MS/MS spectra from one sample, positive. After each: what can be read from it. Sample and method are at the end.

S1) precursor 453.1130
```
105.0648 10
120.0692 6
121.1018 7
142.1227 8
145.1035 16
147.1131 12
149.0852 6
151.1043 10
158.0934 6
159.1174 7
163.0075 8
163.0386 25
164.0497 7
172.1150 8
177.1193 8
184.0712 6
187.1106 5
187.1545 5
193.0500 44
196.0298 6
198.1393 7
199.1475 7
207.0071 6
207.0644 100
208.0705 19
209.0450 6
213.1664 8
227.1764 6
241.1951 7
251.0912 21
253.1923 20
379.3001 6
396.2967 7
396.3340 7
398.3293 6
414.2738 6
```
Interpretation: Ion formula probably C22H22NaO9+. Confidence 0.53. It comes off at 5.3 min.
Annotated peaks: 121.1018: C9H13+; 159.1174: C12H15+; 163.0386: C9H7O3+; 193.0500: C10H9O4+; 199.1475: C15H19+; 207.0644: C11H11O4+; 209.0450: C10H9O5+; 251.0912: C13H15O5+

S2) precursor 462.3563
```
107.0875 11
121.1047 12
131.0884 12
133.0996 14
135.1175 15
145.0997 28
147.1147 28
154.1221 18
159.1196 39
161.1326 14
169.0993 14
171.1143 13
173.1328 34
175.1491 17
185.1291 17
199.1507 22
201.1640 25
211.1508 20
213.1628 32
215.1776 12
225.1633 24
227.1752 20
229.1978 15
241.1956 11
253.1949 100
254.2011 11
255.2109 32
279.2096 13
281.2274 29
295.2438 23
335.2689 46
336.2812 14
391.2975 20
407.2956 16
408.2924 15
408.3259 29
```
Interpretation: Composition C28H48NO4+; not identified further. It comes off at 5.4 min.

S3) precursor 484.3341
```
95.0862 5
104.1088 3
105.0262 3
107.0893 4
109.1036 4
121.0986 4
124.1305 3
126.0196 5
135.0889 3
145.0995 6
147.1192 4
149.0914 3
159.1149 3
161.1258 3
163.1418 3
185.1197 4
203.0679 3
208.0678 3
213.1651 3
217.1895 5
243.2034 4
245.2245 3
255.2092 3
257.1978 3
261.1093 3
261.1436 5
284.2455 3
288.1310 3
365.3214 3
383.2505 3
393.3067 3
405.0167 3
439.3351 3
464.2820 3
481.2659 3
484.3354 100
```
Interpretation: Ion formula probably C28H47NNaO4+. This ion alone may not settle the call. It comes off at 5.4 min.

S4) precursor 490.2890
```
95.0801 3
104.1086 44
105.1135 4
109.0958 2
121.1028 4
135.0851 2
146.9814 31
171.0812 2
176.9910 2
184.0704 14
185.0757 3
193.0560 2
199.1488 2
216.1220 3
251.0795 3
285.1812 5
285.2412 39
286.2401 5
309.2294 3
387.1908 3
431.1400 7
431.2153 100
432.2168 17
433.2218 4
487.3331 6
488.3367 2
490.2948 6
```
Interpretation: Tentatively the lipid LPC 14:0 (C22H46NO7P, [M+Na]+). Confidence 0.67. It comes off at 5.4 min.
Annotated peaks: 146.9814: C2H5NaO4P+; 285.1812: C12H30O5P+; 285.2412: C17H33O3+; 431.2153: C19H37NaO7P+ (loss of C3H9N); 490.2948: C22H46NNaO7P+ precursor

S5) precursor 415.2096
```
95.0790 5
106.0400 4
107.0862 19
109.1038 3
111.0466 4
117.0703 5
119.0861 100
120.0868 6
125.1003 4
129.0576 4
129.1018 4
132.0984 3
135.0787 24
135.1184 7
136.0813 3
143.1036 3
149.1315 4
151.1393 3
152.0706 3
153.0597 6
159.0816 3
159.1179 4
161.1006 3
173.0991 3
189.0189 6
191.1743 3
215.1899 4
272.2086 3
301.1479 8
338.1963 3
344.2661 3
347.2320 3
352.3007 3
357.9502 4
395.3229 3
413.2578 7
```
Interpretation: Likely formula C24H30O6 ([M+H]+, ion C24H31O6+). Confidence 0.80. It comes off at 5.4 min.
Annotated peaks: 107.0862: C8H11+; 117.0703: C9H9+; 119.0861: C9H11+; 149.1315: C11H17+

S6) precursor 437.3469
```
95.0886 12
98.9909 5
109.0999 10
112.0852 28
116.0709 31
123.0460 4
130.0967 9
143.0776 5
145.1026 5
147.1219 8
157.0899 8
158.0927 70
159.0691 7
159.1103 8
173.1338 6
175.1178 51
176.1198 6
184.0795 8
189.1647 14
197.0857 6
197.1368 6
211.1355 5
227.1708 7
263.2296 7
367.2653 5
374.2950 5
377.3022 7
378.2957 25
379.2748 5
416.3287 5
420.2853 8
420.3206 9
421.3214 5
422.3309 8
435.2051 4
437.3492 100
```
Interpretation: Likely formula C24H44N4O3 ([M+H]+, ion C24H45N4O3+). Likely class: Carboxylic acids and derivatives. Confidence 0.81. It comes off at 5.5 min.
Annotated peaks: 109.0999: C8H13+; 116.0709: C5H10NO2+; 130.0967: C5H12N3O+; 158.0927: C6H12N3O2+; 175.1178: C6H15N4O2+; 189.1647: C14H21+; 378.2957: C21H38N4O2+•; 420.3206: C24H42N3O3+ (loss of NH3); 437.3492: C24H45N4O3+ precursor

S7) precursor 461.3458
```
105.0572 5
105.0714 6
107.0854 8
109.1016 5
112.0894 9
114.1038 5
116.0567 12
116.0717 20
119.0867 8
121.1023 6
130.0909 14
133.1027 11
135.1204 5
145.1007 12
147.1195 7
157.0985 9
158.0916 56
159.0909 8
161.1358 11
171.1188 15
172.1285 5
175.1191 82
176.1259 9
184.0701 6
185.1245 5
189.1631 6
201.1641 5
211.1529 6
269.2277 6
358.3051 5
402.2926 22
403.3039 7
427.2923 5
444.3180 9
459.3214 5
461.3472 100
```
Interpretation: Tentatively the lipid FA 20:4 amide of arginine (C26H44N4O3, [M+H]+). Confidence 0.69. It comes off at 5.5 min.
Annotated peaks: 107.0854: C8H11+; 109.1016: C8H13+; 116.0717: C5H10NO2+; 119.0867: C9H11+; 121.1023: C9H13+; 145.1007: C11H13+; 158.0916: C6H12N3O2+; 159.0909: C10H11N2+; 175.1191: C6H15N4O2+; 184.0701: C7H10N3O3+; 189.1631: C14H21+; 201.1641: C15H21+; 269.2277: C20H29+ (loss of C6H16N4O3); 358.3051: C19H40N3O3+ (loss of C7H5N); 403.3039: C23H39N4O2+ (loss of C3H6O); 461.3472: C26H45N4O3+ precursor

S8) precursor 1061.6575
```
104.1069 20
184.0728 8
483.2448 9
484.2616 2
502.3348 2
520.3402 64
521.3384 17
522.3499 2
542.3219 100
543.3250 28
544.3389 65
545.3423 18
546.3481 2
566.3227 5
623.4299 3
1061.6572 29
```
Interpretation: Ion formula probably C52H100N2NaO14P2+. This scan alone may not settle the call. Some main peaks are unassigned, so the spectrum may be mixed. It comes off at 5.7 min.

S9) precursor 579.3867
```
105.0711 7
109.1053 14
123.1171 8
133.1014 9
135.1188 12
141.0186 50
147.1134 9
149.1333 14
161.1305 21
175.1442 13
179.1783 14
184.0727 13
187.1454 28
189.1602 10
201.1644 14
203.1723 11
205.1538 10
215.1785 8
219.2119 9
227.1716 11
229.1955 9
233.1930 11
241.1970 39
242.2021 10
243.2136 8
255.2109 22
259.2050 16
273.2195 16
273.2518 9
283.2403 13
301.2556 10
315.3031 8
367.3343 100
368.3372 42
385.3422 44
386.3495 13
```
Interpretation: Composition C33H55O8+; not identified further. It comes off at 6.3 min.

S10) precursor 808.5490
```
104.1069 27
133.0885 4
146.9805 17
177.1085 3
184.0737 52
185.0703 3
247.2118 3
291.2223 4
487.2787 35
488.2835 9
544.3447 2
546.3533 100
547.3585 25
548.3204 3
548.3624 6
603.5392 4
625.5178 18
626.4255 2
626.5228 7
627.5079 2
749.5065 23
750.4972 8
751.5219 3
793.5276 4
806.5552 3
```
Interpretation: Ion formula probably C45H79NO9P+. This scan alone may not settle the call. Confidence 0.70. It comes off at 6.4 min.
Annotated peaks: 104.1069: C5H14NO+; 146.9805: C3HNO6+•; 184.0737: C5H15NO4P+; 487.2787: C25H44O7P+; 546.3533: C28H53NO7P+; 749.5065: C43H74O8P+ (loss of C2H5NO)

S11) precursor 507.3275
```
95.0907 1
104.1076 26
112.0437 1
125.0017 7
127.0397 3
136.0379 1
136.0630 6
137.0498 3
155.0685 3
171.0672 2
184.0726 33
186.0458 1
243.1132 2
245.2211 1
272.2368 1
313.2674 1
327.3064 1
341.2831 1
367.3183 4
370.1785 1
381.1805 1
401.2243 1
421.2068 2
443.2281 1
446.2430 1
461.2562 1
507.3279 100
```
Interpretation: Fragments with one fitting formula: 127.0397 C6H7O3+, 104.1076 C5H14NO+. It comes off at 6.5 min.

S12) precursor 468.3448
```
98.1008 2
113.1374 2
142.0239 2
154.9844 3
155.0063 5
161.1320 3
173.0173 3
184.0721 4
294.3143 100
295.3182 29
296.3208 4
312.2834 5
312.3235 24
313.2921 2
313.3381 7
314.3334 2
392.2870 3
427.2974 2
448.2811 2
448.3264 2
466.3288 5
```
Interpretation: Tentatively the lipid LPE O-18:0 (C23H50NO6P, [M+H]+). This scan alone may not settle the call. Confidence 0.60. It comes off at 6.5 min.
Annotated peaks: 294.3143: C20H40N+ (loss of C3H11O6P); 312.3235: C20H42NO+ (loss of C3H9O5P)

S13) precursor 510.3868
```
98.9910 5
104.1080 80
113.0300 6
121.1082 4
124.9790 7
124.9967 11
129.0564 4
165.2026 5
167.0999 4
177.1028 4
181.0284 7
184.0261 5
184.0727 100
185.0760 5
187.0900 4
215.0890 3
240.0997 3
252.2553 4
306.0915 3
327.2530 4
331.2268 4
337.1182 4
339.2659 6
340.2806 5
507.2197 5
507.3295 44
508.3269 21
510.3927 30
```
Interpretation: Tentatively the lipid LPC O-18:0 (C26H56NO6P, [M+H]+). Confidence 0.63. It comes off at 6.6 min.
Annotated peaks: 104.1080: C5H14NO+; 184.0727: C5H15NO4P+; 339.2659: C17H40O4P+ (loss of C9H17NO2); 510.3927: C26H57NO6P+ precursor

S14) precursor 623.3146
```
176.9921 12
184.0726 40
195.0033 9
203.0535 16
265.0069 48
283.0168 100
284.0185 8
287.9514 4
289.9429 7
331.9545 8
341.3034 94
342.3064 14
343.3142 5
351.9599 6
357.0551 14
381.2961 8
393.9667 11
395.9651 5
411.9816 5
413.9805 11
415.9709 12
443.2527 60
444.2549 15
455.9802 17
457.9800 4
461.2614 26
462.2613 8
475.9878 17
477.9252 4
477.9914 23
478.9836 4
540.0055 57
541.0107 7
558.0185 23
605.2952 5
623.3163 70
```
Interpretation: Precursor loses C6H10O5 to 461.2614, C6H12O6 to 443.2527. Tentative formulas, best first: C27H53NaO12P+ (score 0.22, explains 66%). It comes off at 6.6 min.

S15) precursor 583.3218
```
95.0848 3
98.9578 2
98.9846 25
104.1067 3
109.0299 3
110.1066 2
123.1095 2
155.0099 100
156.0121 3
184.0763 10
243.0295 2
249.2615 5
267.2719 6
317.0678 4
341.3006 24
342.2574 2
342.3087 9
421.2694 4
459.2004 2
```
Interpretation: Probably LPI 18:0, C27H53O12P, as [M+H-H2O]+. This scan alone may not settle the call. Confidence 0.79. It comes off at 6.7 min.
Annotated peaks: 98.9846: H4O4P+; 155.0099: C3H8O5P+; 421.2694: C21H42O6P+ (loss of C6H10O5)

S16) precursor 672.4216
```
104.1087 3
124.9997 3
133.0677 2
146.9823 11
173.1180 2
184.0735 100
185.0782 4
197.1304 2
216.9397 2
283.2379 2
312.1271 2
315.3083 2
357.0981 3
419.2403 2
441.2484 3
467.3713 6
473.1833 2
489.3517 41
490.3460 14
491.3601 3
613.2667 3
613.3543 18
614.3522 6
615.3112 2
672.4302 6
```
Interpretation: Ion formula probably C33H64NNaO9P+. Confidence 0.63. It comes off at 6.7 min.
Annotated peaks: 146.9823: C2H5NaO4P+

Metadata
Source given for the study: animalia
MS platform: maXis
Preparation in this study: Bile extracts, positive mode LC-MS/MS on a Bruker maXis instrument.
Sample: material: gallbladder; method: positive mode LC-MS/MS, maXis
Title: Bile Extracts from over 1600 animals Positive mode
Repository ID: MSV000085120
